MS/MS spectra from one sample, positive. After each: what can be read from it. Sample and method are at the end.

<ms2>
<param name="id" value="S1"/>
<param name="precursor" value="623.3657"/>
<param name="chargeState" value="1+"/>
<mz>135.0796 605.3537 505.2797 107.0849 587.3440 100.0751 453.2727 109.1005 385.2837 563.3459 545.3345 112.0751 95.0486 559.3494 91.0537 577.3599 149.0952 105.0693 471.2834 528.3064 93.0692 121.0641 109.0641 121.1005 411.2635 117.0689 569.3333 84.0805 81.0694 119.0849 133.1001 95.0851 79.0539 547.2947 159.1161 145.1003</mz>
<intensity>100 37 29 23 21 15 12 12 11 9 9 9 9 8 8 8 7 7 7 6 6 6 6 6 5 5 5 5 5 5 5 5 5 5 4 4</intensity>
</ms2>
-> Tentative composition C36H51N2O7+. RT 7.1 min.
Peaks: 605.3537: C36H49N2O6+ (H2O lost) | 587.3440: C36H47N2O5+ (2 H2O lost) | 577.3599: C35H49N2O5+ (CH2O2 lost) | 569.3333: C36H45N2O4+ (3 H2O lost) | 563.3459: C34H47N2O5+ (C2H4O2 lost) | 559.3494: C35H47N2O4+ (CH2O2 + H2O lost) | 545.3345: C34H45N2O4+ (C2H6O3 lost) | 528.3064: C34H42NO4+ (C2H9NO3 lost) | 505.2797: C31H39NO5+• | 471.2834: C27H39N2O5+ | 453.2727: C27H37N2O4+ | 159.1161: C12H15+ | 149.0952: C10H13O+ | 145.1003: C11H13+ | 135.0796: C9H11O+ | 133.1001: C10H13+ | 121.1005: C9H13+ | 121.0641: C8H9O+ | 119.0849: C9H11+ | 117.0689: C9H9+ | 112.0751: C6H10NO+ | 109.1005: C8H13+ | 109.0641: C7H9O+ | 107.0849: C8H11+ | 105.0693: C8H9+ | 100.0751: C5H10NO+ | 95.0851: C7H11+ | 95.0486: C6H7O+ | 93.0692: C7H9+ | 91.0537: C7H7+ | 84.0805: C5H10N+ | 81.0694: C6H9+ | 79.0539: C6H7+

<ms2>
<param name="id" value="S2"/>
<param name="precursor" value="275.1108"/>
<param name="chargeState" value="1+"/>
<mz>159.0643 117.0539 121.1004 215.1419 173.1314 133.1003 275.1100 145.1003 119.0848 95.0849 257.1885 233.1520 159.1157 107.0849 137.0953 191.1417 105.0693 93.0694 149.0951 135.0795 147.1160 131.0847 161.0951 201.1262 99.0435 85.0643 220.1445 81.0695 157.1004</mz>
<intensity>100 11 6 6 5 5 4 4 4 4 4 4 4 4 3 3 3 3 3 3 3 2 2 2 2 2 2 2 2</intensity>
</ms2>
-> Tentative composition C12H19O7+. RT 7.1 min.
Peaks: 275.1100: C12H19O7+ (precursor) | 159.0643: C7H11O4+ | 145.1003: C11H13+ | 133.1003: C10H13+ | 121.1004: C9H13+ | 119.0848: C9H11+ | 117.0539: C5H9O3+
Ranked candidates for C12H18O7 [M+H]+: 2,3-diacetyloxypropyl 4-oxopentanoate, CC(=O)CCC(=O)OCC(COC(C)=O)OC(C)=O 0.25 | CC(=O)CCC(=O)OC(COC(C)=O)COC(C)=O (in silico) 0.09 | other 0.66

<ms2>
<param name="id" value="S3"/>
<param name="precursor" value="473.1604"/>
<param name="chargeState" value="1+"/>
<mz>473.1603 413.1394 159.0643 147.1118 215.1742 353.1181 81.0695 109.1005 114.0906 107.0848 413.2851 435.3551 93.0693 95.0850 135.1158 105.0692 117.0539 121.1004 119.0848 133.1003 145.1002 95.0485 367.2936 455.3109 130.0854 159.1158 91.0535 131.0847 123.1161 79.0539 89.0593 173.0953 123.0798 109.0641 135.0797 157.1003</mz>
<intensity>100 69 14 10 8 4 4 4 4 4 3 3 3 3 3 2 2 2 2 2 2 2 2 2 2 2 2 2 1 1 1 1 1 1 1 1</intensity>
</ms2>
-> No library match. No formula scored well. Neutral losses: C2H4O2 to 413.1394. By mass alone: 159.0643 C7H11O4+, 147.1118 C6H15N2O2+, 114.0906 C6H12NO+, 109.1005 C8H13+, 107.0848 C8H11+, 81.0695 C6H9+. RT 7.1 min.

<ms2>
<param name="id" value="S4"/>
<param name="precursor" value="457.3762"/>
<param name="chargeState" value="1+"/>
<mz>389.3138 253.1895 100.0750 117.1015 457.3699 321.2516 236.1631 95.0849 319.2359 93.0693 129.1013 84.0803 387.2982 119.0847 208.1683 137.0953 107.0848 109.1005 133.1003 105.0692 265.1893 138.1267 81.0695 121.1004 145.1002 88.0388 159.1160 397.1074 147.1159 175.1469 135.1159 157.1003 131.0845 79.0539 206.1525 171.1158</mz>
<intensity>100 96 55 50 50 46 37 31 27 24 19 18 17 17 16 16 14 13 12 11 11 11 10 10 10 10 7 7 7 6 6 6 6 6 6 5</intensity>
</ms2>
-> Likely formula C29H48N2O2 ([M+H]+, ion C29H49N2O2+). RT 7.1 min.
Peaks: 389.3138: C24H41N2O2+ (C5H8 lost) | 387.2982: C24H39N2O2+ (C5H10 lost) | 321.2516: C19H33N2O2+ | 319.2359: C19H31N2O2+ | 265.1893: C15H25N2O2+ | 253.1895: C14H25N2O2+ | 236.1631: C14H22NO2+ | 208.1683: C13H22NO+ | 206.1525: C13H20NO+ | 175.1469: C13H19+ | 171.1158: C13H15+ | 159.1160: C12H15+ | 157.1003: C12H13+ | 147.1159: C11H15+ | 145.1002: C11H13+ | 138.1267: C9H16N+ | 137.0953: C9H13O+ | 135.1159: C10H15+ | 133.1003: C10H13+ | 131.0845: C10H11+ | 129.1013: C6H13N2O+ | 121.1004: C9H13+ | 119.0847: C9H11+ | 117.1015: C5H13N2O+ | 109.1005: C8H13+ | 107.0848: C8H11+ | 105.0692: C8H9+ | 100.0750: C5H10NO+ | 95.0849: C7H11+ | 93.0693: C7H9+ | 88.0388: C3H6NO2+ | 84.0803: C5H10N+ | 81.0695: C6H9+ | 79.0539: C6H7+

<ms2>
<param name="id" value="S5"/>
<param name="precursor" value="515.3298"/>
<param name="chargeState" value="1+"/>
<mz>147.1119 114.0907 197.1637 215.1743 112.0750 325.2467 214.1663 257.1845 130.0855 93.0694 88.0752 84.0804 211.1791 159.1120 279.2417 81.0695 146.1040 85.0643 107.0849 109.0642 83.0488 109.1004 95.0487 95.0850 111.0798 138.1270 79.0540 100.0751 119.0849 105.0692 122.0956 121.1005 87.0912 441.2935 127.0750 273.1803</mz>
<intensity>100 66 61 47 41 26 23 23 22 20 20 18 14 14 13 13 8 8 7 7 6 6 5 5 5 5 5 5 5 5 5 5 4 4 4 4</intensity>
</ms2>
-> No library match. Ranked ion formulas (unconfirmed): C26H47N2O8+ (score 0.25, explains 100%); C27H51N2O3S2+ (score 0.20, explains 100%). By mass alone: 159.1120 C7H15N2O2+, 147.1119 C6H15N2O2+, 138.1270 C9H16N+, 130.0855 C6H12NO2+, 114.0907 C6H12NO+, 112.0750 C6H10NO+, 111.0798 C7H11O+, 109.1004 C8H13+, 109.0642 C7H9O+, 107.0849 C8H11+, 95.0850 C7H11+, 95.0487 C6H7O+, 93.0694 C7H9+, 88.0752 C4H10NO+, 85.0643 C5H9O+, 84.0804 C5H10N+, 83.0488 C5H7O+, 81.0695 C6H9+, 79.0540 C6H7+. RT 7.2 min.

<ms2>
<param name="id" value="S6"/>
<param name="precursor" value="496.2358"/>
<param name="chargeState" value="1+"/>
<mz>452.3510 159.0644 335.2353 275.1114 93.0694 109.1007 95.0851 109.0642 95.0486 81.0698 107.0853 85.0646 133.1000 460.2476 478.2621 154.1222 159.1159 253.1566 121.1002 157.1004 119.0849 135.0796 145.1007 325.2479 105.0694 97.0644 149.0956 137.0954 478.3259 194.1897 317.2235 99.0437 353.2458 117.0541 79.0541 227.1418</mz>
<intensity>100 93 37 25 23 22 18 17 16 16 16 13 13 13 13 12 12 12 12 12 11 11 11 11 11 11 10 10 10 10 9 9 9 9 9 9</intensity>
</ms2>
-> Likely formula C21H34O12 ([M+NH4]+, ion C21H38NO12+). RT 7.2 min.
Peaks: 275.1114: C12H19O7+ | 253.1566: C18H21O+ | 227.1418: C16H19O+ | 194.1897: C13H24N+ | 159.1159: C12H15+ | 159.0644: C7H11O4+ | 157.1004: C12H13+ | 154.1222: C9H16NO+ | 149.0956: C10H13O+ | 145.1007: C11H13+ | 137.0954: C9H13O+ | 135.0796: C9H11O+ | 133.1000: C10H13+ | 121.1002: C9H13+ | 119.0849: C9H11+ | 117.0541: C5H9O3+ | 109.1007: C8H13+ | 109.0642: C7H9O+ | 107.0853: C8H11+ | 105.0694: C8H9+ | 99.0437: C5H7O2+ | 97.0644: C6H9O+ | 95.0851: C7H11+ | 95.0486: C6H7O+ | 93.0694: C7H9+ | 85.0646: C5H9O+ | 81.0698: C6H9+ | 79.0541: C6H7+

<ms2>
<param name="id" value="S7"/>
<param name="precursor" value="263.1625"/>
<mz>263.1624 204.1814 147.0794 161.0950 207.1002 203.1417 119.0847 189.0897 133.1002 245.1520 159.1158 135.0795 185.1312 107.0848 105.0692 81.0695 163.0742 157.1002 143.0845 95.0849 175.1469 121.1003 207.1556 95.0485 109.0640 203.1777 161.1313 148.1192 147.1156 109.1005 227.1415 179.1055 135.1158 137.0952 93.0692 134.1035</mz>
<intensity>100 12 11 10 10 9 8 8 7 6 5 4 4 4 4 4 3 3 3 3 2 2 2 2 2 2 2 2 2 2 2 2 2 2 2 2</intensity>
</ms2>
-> Composition C16H23O3+; not identified further. RT 7.3 min.
Peaks: 263.1624: C16H23O3+ (precursor) | 245.1520: C16H21O2+ (H2O lost) | 227.1415: C16H19O+ (2 H2O lost) | 207.1002: C12H15O3+ (C4H8 lost) | 203.1417: C14H19O+ (C2H4O2 lost) | 189.0897: C12H13O2+ (C4H10O lost) | 185.1312: C14H17+ (C2H6O3 lost) | 179.1055: C11H15O2+ (C5H8O lost) | 175.1469: C13H19+ (C3H4O3 lost) | 163.0742: C10H11O2+ | 161.1313: C12H17+ | 161.0950: C11H13O+ | 159.1158: C12H15+ | 157.1002: C12H13+ | 147.1156: C11H15+ | 147.0794: C10H11O+ | 143.0845: C11H11+ | 137.0952: C9H13O+ | 135.1158: C10H15+ | 135.0795: C9H11O+ | 133.1002: C10H13+ | 121.1003: C9H13+ | 119.0847: C9H11+ | 109.1005: C8H13+ | 109.0640: C7H9O+ | 107.0848: C8H11+ | 105.0692: C8H9+ | 95.0849: C7H11+ | 95.0485: C6H7O+ | 93.0692: C7H9+ | 81.0695: C6H9+

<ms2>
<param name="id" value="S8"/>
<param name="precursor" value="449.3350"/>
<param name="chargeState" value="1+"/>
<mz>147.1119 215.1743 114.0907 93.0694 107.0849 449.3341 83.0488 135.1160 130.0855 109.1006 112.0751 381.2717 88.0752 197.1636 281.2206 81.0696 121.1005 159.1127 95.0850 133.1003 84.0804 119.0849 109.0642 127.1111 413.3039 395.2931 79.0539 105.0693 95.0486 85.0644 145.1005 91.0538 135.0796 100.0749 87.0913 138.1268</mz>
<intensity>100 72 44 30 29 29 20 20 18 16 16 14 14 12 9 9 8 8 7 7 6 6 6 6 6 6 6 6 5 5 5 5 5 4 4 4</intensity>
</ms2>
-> Likely formula C26H44N2O4 ([M+H]+, ion C26H45N2O4+). RT 7.3 min.
Peaks: 449.3341: C26H45N2O4+ (precursor) | 381.2717: C21H37N2O4+ (C5H8 lost) | 281.2206: C16H29N2O2+ | 215.1743: C11H23N2O2+ | 197.1636: C11H21N2O+ | 159.1127: C7H15N2O2+ | 147.1119: C6H15N2O2+ | 145.1005: C11H13+ | 138.1268: C9H16N+ | 135.1160: C10H15+ | 135.0796: C9H11O+ | 133.1003: C10H13+ | 130.0855: C6H12NO2+ | 127.1111: C8H15O+ | 121.1005: C9H13+ | 119.0849: C9H11+ | 114.0907: C6H12NO+ | 112.0751: C6H10NO+ | 109.1006: C8H13+ | 109.0642: C7H9O+ | 107.0849: C8H11+ | 105.0693: C8H9+ | 100.0749: C5H10NO+ | 95.0850: C7H11+ | 95.0486: C6H7O+ | 93.0694: C7H9+ | 91.0538: C7H7+ | 88.0752: C4H10NO+ | 87.0913: C4H11N2+ | 85.0644: C5H9O+ | 84.0804: C5H10N+ | 83.0488: C5H7O+ | 81.0696: C6H9+ | 79.0539: C6H7+

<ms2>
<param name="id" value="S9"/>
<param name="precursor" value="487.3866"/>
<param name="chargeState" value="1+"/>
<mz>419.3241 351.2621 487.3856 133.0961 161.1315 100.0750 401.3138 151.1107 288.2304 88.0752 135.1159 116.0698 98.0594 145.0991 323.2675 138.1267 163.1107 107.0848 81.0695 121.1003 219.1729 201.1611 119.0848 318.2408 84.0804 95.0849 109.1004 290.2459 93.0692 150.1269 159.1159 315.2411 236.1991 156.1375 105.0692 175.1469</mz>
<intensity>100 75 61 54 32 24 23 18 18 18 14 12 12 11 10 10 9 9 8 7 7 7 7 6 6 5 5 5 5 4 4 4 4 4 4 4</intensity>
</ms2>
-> Tentative composition C30H51N2O3+. RT 7.3 min.
Peaks: 487.3856: C30H51N2O3+ (precursor) | 419.3241: C25H43N2O3+ (C5H8 lost) | 401.3138: C25H41N2O2+ (C5H10O lost) | 351.2621: C20H35N2O3+ | 323.2675: C19H35N2O2+ | 318.2408: C20H32NO2+ | 315.2411: C20H31N2O+ | 290.2459: C19H32NO+ | 288.2304: C19H30NO+ | 219.1729: C15H23O+ | 163.1107: C11H15O+ | 161.1315: C12H17+ | 159.1159: C12H15+ | 151.1107: C10H15O+ | 150.1269: C10H16N+ | 138.1267: C9H16N+ | 135.1159: C10H15+ | 133.0961: C5H13N2O2+ | 121.1003: C9H13+ | 119.0848: C9H11+ | 116.0698: C5H10NO2+ | 109.1004: C8H13+ | 107.0848: C8H11+ | 100.0750: C5H10NO+ | 98.0594: C5H8NO+ | 95.0849: C7H11+ | 93.0692: C7H9+ | 88.0752: C4H10NO+ | 84.0804: C5H10N+ | 81.0695: C6H9+

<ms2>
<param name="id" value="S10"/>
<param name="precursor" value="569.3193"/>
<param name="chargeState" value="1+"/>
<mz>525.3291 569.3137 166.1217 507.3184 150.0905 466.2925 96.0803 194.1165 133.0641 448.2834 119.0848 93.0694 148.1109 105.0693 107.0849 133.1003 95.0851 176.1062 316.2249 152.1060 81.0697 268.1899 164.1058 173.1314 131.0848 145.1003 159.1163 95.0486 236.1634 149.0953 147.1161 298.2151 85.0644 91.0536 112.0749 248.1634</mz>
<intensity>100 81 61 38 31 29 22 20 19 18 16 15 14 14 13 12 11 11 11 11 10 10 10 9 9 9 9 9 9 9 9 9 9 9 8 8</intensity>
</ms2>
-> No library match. Ranked ion formulas (unconfirmed): C32H45N2O7+ (score 0.12, explains 95%). Neutral losses: CO2 to 525.3291. By mass alone: 173.1314 C13H17+, 166.1217 C10H16NO+, 164.1058 C10H14NO+, 152.1060 C9H14NO+, 150.0905 C9H12NO+, 149.0953 C10H13O+, 148.1109 C10H14N+, 147.1161 C11H15+, 145.1003 C11H13+, 133.1003 C10H13+, 131.0848 C10H11+, 119.0848 C9H11+, 112.0749 C6H10NO+, 107.0849 C8H11+, 105.0693 C8H9+, 96.0803 C6H10N+, 95.0851 C7H11+, 95.0486 C6H7O+, 93.0694 C7H9+, 91.0536 C7H7+, 85.0644 C5H9O+, 81.0697 C6H9+. RT 7.3 min.

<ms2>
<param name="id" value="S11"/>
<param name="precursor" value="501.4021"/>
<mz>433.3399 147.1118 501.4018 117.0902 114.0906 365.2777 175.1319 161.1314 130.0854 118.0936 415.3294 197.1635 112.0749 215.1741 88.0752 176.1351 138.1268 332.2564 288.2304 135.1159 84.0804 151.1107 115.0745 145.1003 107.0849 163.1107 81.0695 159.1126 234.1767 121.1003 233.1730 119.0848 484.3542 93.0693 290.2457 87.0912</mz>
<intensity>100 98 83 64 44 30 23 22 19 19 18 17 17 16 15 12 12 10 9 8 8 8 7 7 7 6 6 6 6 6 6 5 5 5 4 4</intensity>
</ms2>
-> Tentative composition C31H53N2O3+. RT 7.3 min.
Peaks: 501.4018: C31H53N2O3+ (precursor) | 433.3399: C26H45N2O3+ (C5H8 lost) | 415.3294: C26H43N2O2+ (C5H10O lost) | 365.2777: C21H37N2O3+ | 332.2564: C21H34NO2+ | 290.2457: C19H32NO+ | 288.2304: C19H30NO+ | 215.1741: C11H23N2O2+ | 197.1635: C11H21N2O+ | 175.1319: C9H19O3+ | 163.1107: C11H15O+ | 161.1314: C12H17+ | 159.1126: C7H15N2O2+ | 151.1107: C10H15O+ | 147.1118: C6H15N2O2+ | 145.1003: C11H13+ | 138.1268: C9H16N+ | 135.1159: C10H15+ | 130.0854: C6H12NO2+ | 121.1003: C9H13+ | 119.0848: C9H11+ | 117.0902: C6H13O2+ | 115.0745: C6H11O2+ | 114.0906: C6H12NO+ | 112.0749: C6H10NO+ | 107.0849: C8H11+ | 93.0693: C7H9+ | 88.0752: C4H10NO+ | 84.0804: C5H10N+ | 81.0695: C6H9+

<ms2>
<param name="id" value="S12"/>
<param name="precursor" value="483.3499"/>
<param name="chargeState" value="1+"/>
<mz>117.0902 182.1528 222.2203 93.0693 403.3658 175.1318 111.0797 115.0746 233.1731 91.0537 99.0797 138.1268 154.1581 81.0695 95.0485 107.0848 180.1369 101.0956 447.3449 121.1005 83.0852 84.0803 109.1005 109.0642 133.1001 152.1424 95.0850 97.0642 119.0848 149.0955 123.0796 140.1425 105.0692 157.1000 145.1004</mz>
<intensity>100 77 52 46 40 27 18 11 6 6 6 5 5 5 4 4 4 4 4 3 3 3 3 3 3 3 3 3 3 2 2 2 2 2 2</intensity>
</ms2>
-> [M+H]+ of C24H50O9; probably PPG (8), CC(O)COC(C)COC(C)COC(C)COC(C)COC(C)COC(C)COC(C)CO or a near isomer. Class: Organooxygen compounds. RT 7.4 min.
Peaks: 233.1731: C12H25O4+ | 175.1318: C9H19O3+ | 117.0902: C6H13O2+ | 115.0746: C6H11O2+ | 111.0797: C7H11O+ | 107.0848: C8H11+ | 99.0797: C6H11O+ | 95.0485: C6H7O+ | 93.0693: C7H9+ | 91.0537: C7H7+ | 81.0695: C6H9+
Ranked candidates for C24H50O9 [M+H]+: PPG (8), CC(O)COC(C)COC(C)COC(C)COC(C)COC(C)COC(C)COC(C)CO 0.31 | other 0.69

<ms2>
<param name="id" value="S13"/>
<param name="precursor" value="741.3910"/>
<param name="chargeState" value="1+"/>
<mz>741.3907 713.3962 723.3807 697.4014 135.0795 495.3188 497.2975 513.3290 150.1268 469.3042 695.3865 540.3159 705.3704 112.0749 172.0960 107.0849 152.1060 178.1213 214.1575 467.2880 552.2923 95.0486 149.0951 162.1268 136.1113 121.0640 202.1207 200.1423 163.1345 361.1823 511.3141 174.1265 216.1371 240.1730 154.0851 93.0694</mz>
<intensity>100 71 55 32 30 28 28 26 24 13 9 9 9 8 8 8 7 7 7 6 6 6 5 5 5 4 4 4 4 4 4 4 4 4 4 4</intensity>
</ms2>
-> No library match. Ranked ion formulas (unconfirmed): C40H57N2O11+ (score 0.74, explains 100%). Top candidate: [M+H]+ of C40H56N2O11. If C40H57N2O11+: fragments: 723.3807 C40H55N2O10+, 713.3962 C39H57N2O10+, 705.3704 C40H53N2O9+, 697.4014 C39H57N2O9+, 695.3865 C39H55N2O9+, 552.2923 C32H42NO7+, 513.3290 C30H45N2O5+, 511.3141 C30H43N2O5+, 497.2975 C29H41N2O5+, 495.3188 C30H43N2O4+, 469.3042 C28H41N2O4+, 467.2880 C28H39N2O4+, 361.1823 C17H29O8+, 240.1730 C17H22N+, 216.1371 C14H18NO+, 214.1575 C15H20N+, 202.1207 C13H16NO+, 200.1423 C14H18N+, 178.1213 C11H16NO+, 174.1265 C12H16N+, 172.0960 C8H14NO3+, 162.1268 C11H16N+, 154.0851 C8H12NO2+, 152.1060 C9H14NO+, 150.1268 C10H16N+, 149.0951 C10H13O+, 136.1113 C9H14N+, 135.0795 C9H11O+, 121.0640 C8H9O+, 112.0749 C6H10NO+, 107.0849 C8H11+, 95.0486 C6H7O+, 93.0694 C7H9+. Neutral losses: H2O to 723.3807, CO to 713.3962, CO2 to 697.4014, CH2O2 to 695.3865. RT 7.4 min.

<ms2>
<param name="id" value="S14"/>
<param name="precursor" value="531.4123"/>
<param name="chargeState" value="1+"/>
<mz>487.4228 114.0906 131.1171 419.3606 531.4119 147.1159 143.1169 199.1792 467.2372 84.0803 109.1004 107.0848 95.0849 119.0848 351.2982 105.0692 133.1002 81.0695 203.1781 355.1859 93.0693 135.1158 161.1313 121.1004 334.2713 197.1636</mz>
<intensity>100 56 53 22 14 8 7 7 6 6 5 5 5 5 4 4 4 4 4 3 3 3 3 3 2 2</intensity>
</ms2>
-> Likely formula C32H54N2O4 ([M+H]+, ion C32H55N2O4+). RT 7.5 min.
Peaks: 531.4119: C32H55N2O4+ (precursor) | 487.4228: C31H55N2O2+ (CO2 lost) | 419.3606: C26H47N2O2+ | 351.2982: C21H39N2O2+ | 199.1792: C11H23N2O+ | 147.1159: C11H15+ | 143.1169: C7H15N2O+ | 133.1002: C10H13+ | 131.1171: C6H15N2O+ | 119.0848: C9H11+ | 114.0906: C6H12NO+ | 109.1004: C8H13+ | 107.0848: C8H11+ | 105.0692: C8H9+ | 95.0849: C7H11+ | 84.0803: C5H10N+ | 81.0695: C6H9+

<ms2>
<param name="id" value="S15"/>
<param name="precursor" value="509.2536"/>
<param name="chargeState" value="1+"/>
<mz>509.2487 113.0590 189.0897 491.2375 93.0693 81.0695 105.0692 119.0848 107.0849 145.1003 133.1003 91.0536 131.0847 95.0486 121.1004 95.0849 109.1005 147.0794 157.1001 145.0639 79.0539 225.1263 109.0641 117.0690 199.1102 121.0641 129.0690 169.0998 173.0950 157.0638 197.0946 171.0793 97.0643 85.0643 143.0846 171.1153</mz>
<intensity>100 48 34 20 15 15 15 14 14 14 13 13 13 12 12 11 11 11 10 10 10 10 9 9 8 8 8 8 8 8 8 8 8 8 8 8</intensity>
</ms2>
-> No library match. No formula scored well. By mass alone: 171.1153 C13H15+, 169.0998 C13H13+, 157.1001 C12H13+, 145.1003 C11H13+, 143.0846 C11H11+, 133.1003 C10H13+, 131.0847 C10H11+, 129.0690 C10H9+, 121.1004 C9H13+, 121.0641 C8H9O+, 119.0848 C9H11+, 117.0690 C9H9+, 113.0590 C6H9O2+, 109.1005 C8H13+, 109.0641 C7H9O+, 107.0849 C8H11+, 105.0692 C8H9+, 97.0643 C6H9O+, 95.0849 C7H11+, 95.0486 C6H7O+, 93.0693 C7H9+, 91.0536 C7H7+, 85.0643 C5H9O+, 81.0695 C6H9+, 79.0539 C6H7+. RT 7.5 min.

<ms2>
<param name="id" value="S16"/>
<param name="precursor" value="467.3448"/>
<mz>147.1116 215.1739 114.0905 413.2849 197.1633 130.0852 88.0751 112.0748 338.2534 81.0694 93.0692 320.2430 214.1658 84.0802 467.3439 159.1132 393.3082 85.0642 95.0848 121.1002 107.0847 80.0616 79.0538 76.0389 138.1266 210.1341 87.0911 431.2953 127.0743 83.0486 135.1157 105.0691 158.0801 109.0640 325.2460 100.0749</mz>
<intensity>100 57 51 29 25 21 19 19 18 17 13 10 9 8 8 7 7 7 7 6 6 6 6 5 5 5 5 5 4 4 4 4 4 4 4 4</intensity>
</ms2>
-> Likely formula C26H46N2O5 ([M+H]+, ion C26H47N2O5+). RT 7.5 min.
Peaks: 467.3439: C26H47N2O5+ (precursor) | 393.3082: C23H41N2O3+ (C3H6O2 lost) | 338.2534: C19H34N2O3+• | 320.2430: C19H32N2O2+• | 215.1739: C11H23N2O2+ | 197.1633: C11H21N2O+ | 147.1116: C6H15N2O2+ | 138.1266: C9H16N+ | 135.1157: C10H15+ | 130.0852: C6H12NO2+ | 127.0743: C7H11O2+ | 121.1002: C9H13+ | 114.0905: C6H12NO+ | 112.0748: C6H10NO+ | 107.0847: C8H11+ | 95.0848: C7H11+ | 93.0692: C7H9+ | 88.0751: C4H10NO+ | 87.0911: C4H11N2+ | 85.0642: C5H9O+ | 84.0802: C5H10N+ | 83.0486: C5H7O+ | 81.0694: C6H9+ | 79.0538: C6H7+ | 76.0389: C2H6NO2+

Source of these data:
Source given for the study: environmental samples
MS platform: Q Exactive
Preparation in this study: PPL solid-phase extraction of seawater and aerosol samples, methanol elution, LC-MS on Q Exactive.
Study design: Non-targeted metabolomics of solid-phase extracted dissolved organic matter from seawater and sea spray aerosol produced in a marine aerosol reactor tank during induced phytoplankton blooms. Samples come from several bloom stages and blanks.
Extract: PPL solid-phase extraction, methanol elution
Time: bloom 1
Study: IIN - MART2018 Sea Spray Aerosol
